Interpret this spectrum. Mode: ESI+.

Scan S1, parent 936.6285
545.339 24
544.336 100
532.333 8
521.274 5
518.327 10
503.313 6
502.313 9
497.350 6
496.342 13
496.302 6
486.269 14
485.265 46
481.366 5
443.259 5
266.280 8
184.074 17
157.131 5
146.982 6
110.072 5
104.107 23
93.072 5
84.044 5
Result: Small ions: 104.107 C5H14NO+, 84.044 C4H6NO+. Elutes at 229 s.

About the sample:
Organism or sample type: Mus musculus
Mass spectrometer: impact
Study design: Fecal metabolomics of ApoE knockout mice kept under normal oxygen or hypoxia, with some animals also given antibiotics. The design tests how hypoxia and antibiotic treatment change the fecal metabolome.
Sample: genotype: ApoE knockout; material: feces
Data set: ApoE-Knockout Mice Hypoxia Antibiotics
